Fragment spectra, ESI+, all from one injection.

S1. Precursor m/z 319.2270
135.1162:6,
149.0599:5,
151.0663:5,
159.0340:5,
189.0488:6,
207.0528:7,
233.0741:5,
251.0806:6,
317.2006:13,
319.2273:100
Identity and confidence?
Composition C18H32NaO3+; not identified further. This ion alone may not settle the call. RT = 423 s

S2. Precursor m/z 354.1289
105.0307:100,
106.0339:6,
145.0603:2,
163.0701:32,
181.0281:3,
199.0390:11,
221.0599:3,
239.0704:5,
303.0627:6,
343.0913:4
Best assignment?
Tentative composition C18H21NNaO5+. This ion alone may not settle the call. RT = 402 s.
Peaks: 105.0307 = C5H6NaO+

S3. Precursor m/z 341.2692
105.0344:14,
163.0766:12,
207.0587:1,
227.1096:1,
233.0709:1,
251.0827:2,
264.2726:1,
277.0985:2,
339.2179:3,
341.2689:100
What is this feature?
Candidate ion formulas, none certain: C20H37O4+ (36% of fragment height). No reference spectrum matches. RT = 424 s

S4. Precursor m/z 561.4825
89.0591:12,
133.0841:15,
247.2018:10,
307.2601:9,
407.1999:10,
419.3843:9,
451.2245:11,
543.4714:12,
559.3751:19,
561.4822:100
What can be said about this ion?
Composition C36H65O4+; not identified further. A better scan would help confirm this. RT = 410 s

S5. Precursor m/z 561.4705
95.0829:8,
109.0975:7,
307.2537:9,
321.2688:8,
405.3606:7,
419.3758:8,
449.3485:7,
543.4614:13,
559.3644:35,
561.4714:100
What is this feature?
Neutral losses: H2O to 543.4614. No formula scored well. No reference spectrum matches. RT = 408 s

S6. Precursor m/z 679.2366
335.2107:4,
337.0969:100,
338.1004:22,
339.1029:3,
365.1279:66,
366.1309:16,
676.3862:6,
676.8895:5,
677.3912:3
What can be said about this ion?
Candidate ion formulas, none certain: C36H39O13+ (84% of fragment height). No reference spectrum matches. RT = 394 s

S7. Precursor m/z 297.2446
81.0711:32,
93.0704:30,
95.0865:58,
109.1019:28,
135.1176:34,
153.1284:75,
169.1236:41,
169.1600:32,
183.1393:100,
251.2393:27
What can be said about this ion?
Composition C18H33O3+; not identified further. A better scan would help confirm this. RT = 423 s.
Peaks: 81.0711 = C6H9+; 93.0704 = C7H9+; 95.0865 = C7H11+; 109.1019 = C8H13+; 135.1176 = C10H15+; 153.1284 = C10H17O+; 169.1236 = C10H17O2+; 169.1600 = C11H21O+; 183.1393 = C11H19O2+; 251.2393 = C17H31O+ (loss of CH2O2)

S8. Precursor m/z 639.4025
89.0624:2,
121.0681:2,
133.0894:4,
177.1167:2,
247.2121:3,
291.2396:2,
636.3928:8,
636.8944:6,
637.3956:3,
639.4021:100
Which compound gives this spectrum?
Tentative composition C33H60NaO10+. This ion alone may not settle the call. RT = 416 s

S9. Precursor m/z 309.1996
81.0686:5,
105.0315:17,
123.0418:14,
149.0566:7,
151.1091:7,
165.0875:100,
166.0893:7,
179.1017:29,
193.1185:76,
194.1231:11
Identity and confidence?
Candidate ion formulas, none certain: C13H29N2O6+ (69% of fragment height). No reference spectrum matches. RT = 384 s

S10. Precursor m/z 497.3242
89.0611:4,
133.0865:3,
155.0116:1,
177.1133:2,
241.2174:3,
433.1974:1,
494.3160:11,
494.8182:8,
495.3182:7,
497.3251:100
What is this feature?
By mass alone: 89.0611 C4H9O2+. Possible markers: 89.0611 (polyethylene glycol unit). No formula scored well. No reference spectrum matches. RT = 426 s

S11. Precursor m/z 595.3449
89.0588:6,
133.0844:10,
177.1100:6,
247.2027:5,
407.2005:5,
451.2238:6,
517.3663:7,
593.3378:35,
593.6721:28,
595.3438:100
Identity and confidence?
By mass alone: 89.0588 C4H9O2+. Possible markers: 89.0588 (polyethylene glycol unit). No formula scored well. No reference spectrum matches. RT = 410 s

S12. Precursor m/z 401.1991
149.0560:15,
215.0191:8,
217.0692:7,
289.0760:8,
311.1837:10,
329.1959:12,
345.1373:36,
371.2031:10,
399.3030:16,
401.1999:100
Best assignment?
Neutral losses: C4H8 to 345.1373. No formula scored well. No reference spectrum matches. RT = 379 s

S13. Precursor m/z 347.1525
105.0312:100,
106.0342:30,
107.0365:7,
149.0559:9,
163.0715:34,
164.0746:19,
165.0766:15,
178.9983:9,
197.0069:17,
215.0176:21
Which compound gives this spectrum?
Tentative composition C19H23O6+. The call may need more than this one scan. Much of the strong signal is not assigned to this ion. RT = 392 s

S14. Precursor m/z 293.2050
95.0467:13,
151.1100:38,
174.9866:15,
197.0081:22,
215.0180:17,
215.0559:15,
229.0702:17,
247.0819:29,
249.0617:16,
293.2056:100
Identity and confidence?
No formula scored well. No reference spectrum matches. RT = 374 s

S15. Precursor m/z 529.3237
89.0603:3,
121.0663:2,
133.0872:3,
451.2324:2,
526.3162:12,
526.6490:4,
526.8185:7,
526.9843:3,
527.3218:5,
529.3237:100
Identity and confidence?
Tentative composition C26H51NaO7P+. This ion alone may not settle the call. RT = 422 s

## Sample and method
Organism: Homo sapiens
Acquired on: impact
Method: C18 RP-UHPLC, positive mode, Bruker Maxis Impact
Material: Urine
Project: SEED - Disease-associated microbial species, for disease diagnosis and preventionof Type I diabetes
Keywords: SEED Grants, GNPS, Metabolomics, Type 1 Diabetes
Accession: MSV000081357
